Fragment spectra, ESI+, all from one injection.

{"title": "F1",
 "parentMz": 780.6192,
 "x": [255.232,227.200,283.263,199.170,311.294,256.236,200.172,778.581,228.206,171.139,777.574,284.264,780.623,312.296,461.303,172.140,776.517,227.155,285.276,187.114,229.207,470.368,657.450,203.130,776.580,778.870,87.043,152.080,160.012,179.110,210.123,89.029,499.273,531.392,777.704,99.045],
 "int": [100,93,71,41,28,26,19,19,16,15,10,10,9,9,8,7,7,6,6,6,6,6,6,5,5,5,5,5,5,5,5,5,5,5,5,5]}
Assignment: Ion C42H86NO11+, likely [M+NH4]+ of C42H82O11; structure open. Likely class: Glycerolipids. A better scan would help confirm this. Confidence 0.91. Observed at 556 s.
Ranked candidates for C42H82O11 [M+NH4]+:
0.19 CCCCCCCCCCCCCC(=O)OCCOCCOCCOCCOCCOCCOCCOCCOC(=O)CCCCCCCCCCC (in silico)
0.81 none of these
Peak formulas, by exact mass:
199.170 = C12H23O2+
227.200 = C14H27O2+
255.232 = C16H31O2+
283.263 = C18H35O2+
311.294 = C20H39O2+
780.623 = C42H86NO11+ precursor

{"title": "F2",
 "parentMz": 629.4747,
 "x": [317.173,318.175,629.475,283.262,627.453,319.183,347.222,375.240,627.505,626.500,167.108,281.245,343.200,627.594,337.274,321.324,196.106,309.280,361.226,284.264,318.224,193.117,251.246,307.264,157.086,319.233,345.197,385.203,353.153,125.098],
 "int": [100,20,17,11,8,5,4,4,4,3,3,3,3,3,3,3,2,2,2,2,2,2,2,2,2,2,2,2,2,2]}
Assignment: Ion formula probably C37H66NaO6+. Another ion of the same compound would help confirm this. Confidence 0.69. Observed at 564 s.
Peak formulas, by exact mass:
283.262 = C18H35O2+
317.173 = C17H26NaO4+
347.222 = C21H31O4+
629.475 = C37H66NaO6+ precursor

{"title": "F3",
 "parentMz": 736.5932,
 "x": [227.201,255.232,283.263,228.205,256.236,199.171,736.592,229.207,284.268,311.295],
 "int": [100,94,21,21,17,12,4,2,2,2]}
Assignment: Ion C40H82NO10+, likely [M+NH4]+ of C40H78O10; structure open. Likely class: Glycerolipids. A better scan would help confirm this. Confidence 0.89. Observed at 557 s.
Ranked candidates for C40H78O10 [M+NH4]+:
0.15 CCCCCCCCCCCCCC(=O)OCCOCCOCCOCCOCCOCCOCCOC(=O)CCCCCCCCCCC (in silico)
0.85 none of these
Peak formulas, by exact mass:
199.171 = C12H23O2+
227.201 = C14H27O2+
255.232 = C16H31O2+
283.263 = C18H35O2+
736.592 = C40H82NO10+ precursor

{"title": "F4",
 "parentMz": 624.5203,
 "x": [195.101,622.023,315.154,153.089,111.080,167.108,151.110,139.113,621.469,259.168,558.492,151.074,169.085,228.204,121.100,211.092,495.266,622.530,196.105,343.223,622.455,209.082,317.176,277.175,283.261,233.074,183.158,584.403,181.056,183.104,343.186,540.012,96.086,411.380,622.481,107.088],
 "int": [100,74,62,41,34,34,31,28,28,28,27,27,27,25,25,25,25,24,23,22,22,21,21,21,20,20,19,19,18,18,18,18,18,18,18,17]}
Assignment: Ion formula probably C37H70NO6+. A better scan would help confirm this. Much of the strong signal is not assigned to this ion. Observed at 566 s.

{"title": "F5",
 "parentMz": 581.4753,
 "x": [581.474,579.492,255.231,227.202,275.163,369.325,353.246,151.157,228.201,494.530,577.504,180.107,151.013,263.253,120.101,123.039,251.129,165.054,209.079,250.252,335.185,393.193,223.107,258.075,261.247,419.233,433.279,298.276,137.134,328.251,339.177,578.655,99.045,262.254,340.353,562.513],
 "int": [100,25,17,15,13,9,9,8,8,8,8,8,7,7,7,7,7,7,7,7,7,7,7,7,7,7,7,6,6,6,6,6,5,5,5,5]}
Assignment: Low-mass fragments fit 120.101 C5H14NO2+, 99.045 C5H7O2+. Observed at 576 s.

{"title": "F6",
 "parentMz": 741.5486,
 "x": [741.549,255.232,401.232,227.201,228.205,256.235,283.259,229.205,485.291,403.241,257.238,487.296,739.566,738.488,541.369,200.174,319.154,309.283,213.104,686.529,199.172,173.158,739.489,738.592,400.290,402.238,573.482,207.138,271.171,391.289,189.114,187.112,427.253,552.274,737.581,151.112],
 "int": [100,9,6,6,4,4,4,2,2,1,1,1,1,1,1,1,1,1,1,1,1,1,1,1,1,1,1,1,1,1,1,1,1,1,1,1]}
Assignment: Ion formula C40H78NaO10+; adduct and structure open. Another ion of the same compound would help confirm this. Observed at 557 s.

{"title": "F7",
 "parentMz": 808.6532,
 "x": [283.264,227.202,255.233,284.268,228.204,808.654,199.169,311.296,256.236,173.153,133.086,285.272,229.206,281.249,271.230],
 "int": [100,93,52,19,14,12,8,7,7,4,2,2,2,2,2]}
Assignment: Ion C44H90NO11+, likely [M+NH4]+ of C44H86O11; structure open. A better scan would help confirm this. Confidence 0.81. Observed at 579 s.
Ranked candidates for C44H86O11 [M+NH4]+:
0.45 CCCCCCCCCCCCCCCC(=O)OCCOCCOCCOCCOCCOCCOCCOCCOC(=O)CCCCCCCCCCC
0.03 CCCCCCCCCCCCCCCCCC(=O)OCCOCCOCCOCCOCCOCCOCCOCCOC(=O)CCCCCCCCC
0.52 none of these
Peak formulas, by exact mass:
199.169 = C12H23O2+
227.202 = C14H27O2+
255.233 = C16H31O2+
283.264 = C18H35O2+
311.296 = C20H39O2+
808.654 = C44H90NO11+ precursor

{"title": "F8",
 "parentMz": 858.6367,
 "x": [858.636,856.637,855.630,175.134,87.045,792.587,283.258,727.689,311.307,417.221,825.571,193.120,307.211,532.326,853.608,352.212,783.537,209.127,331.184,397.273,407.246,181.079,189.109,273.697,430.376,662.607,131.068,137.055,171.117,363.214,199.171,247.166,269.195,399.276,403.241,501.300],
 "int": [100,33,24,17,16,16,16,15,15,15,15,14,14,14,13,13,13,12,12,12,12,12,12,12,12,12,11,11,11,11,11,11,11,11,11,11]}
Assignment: Ion formula probably C46H90NaO12+. The selected precursor is its M+1 isotope peak. Observed at 577 s.

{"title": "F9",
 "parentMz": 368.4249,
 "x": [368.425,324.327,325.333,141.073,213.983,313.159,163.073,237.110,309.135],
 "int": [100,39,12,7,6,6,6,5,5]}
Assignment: Ion formula probably C25H54N+. Observed at 555 s.

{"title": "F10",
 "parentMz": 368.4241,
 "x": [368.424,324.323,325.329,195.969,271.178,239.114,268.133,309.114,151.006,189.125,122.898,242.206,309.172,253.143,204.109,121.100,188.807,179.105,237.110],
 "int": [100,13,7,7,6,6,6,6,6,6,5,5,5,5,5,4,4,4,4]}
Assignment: Ion formula probably C25H54N+. A better scan would help confirm this. Observed at 566 s.

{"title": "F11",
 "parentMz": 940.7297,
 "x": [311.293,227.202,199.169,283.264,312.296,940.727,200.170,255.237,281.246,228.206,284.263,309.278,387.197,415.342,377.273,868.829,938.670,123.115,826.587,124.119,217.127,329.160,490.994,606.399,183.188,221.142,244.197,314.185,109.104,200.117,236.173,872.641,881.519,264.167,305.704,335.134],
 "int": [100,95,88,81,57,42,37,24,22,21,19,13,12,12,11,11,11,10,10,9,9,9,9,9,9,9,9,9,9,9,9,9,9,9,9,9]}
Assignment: [M+NH4]+ of C50H98O14; a weak lead is CCCCCCCCCCCCCCCCCC(=O)OCCOCCOCCOCCOCCOCCOCCOCCOCCOCCOCCOC(=O)CCCCCCCCC or something close to it. Likely class: Glycerolipids. Confidence 0.62. Observed at 572 s.
Ranked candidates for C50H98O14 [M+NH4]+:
0.62 CCCCCCCCCCCCCCCCCC(=O)OCCOCCOCCOCCOCCOCCOCCOCCOCCOCCOCCOC(=O)CCCCCCCCC
0.07 CCCCCCCCCCCCCCCC(=O)OCCOCCOCCOCCOCCOCCOCCOCCOCCOCCOCCOC(=O)CCCCCCCCCCC
0.31 none of these
Peak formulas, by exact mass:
199.169 = C12H23O2+
227.202 = C14H27O2+
281.246 = C18H33O2+
283.264 = C18H35O2+
309.278 = C20H37O2+
311.293 = C20H39O2+
329.160 = C16H25O7+
335.134 = C14H23O9+
377.273 = C26H35NO+•
387.197 = C26H27O3+
415.342 = C24H47O5+
826.587 = C42H84NO14+
940.727 = C50H102NO14+ precursor

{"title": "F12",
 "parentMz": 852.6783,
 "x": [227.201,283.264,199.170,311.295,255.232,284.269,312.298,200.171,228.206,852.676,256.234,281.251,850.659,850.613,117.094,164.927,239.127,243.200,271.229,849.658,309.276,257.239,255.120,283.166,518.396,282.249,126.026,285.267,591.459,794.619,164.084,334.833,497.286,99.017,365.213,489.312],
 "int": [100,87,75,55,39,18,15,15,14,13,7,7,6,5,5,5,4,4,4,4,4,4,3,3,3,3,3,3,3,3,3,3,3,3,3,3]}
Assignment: [M+NH4]+ of C46H90O12; a weak lead is CCCCCCCCCCCCCCCCCC(=O)OCCOCCOCCOCCOCCOCCOCCOCCOCCOC(=O)CCCCCCCCC or something close to it. Likely class: Glycerolipids. Confidence 0.53. Observed at 577 s.
Ranked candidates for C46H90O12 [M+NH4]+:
0.53 CCCCCCCCCCCCCCCCCC(=O)OCCOCCOCCOCCOCCOCCOCCOCCOCCOC(=O)CCCCCCCCC
0.17 CCCCCCCCCCCCCCCC(=O)OCCOCCOCCOCCOCCOCCOCCOCCOCCOC(=O)CCCCCCCCCCC
0.30 none of these
Peak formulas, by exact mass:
199.170 = C12H23O2+
227.201 = C14H27O2+
239.127 = C13H19O4+
255.232 = C16H31O2+
283.264 = C18H35O2+
311.295 = C20H39O2+
852.676 = C46H94NO12+ precursor

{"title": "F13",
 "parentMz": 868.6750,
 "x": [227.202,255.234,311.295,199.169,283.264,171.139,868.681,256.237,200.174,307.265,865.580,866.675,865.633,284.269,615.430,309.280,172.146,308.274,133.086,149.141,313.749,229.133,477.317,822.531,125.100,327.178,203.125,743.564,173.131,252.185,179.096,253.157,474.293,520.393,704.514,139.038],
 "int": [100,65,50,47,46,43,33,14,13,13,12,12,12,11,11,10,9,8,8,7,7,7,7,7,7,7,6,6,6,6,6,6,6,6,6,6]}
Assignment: Ion formula C46H94NO13+; adduct and structure open. A better scan would help confirm this. Observed at 551 s.

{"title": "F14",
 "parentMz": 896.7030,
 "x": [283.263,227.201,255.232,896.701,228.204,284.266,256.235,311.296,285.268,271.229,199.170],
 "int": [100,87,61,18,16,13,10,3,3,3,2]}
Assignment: [M+NH4]+ of C48H94O13; a weak lead is CCCCCCCCCCCCCCCC(=O)OCCOCCOCCOCCOCCOCCOCCOCCOCCOCCOC(=O)CCCCCCCCCCC or something close to it. Likely class: Glycerolipids. Confidence 0.59. Observed at 573 s.
Ranked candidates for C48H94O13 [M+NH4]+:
0.59 CCCCCCCCCCCCCCCC(=O)OCCOCCOCCOCCOCCOCCOCCOCCOCCOCCOC(=O)CCCCCCCCCCC
0.41 none of these
Peak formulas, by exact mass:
227.201 = C14H27O2+
255.232 = C16H31O2+
283.263 = C18H35O2+
896.701 = C48H98NO13+ precursor

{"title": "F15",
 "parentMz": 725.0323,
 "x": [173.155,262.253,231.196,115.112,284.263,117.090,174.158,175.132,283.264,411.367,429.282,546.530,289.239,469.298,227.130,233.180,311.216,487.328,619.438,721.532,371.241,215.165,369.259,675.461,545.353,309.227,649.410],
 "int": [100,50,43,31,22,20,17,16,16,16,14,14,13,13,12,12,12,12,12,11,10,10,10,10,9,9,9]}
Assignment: Low-mass fragments fit 173.155 C10H21O2+, 115.112 C7H15O+. Observed at 549 s.

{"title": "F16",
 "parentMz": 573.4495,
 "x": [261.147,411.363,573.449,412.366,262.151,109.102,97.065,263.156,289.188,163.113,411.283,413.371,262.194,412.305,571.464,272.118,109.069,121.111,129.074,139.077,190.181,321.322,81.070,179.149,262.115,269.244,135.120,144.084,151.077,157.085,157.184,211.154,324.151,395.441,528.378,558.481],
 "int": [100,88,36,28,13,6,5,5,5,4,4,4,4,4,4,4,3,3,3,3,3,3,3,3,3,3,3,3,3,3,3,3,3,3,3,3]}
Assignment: Ion formula probably C36H61O5+. A better scan would help confirm this. Confidence 0.76. Observed at 553 s.
Peak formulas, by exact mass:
97.065 = C6H9O+
109.102 = C8H13+
163.113 = C11H15O+
261.147 = C16H21O3+
411.363 = C29H47O+
573.449 = C36H61O5+ precursor

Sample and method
Species: Homo sapiens
MS platform: maXis
Study design: Skin swab metabolomics from transplant recipients on immunosuppressant therapy. Swabs were taken from face, hand and axilla at two visits (clinic ). The design supports comparing body sites within the same subjects.
Material: hand skin swab
Method: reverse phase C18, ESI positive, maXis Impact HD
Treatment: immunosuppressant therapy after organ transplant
Time: lab visit
Side: Right
Extract: methanol 100%
Clinical group: transplant recipients, chronic illness
Title: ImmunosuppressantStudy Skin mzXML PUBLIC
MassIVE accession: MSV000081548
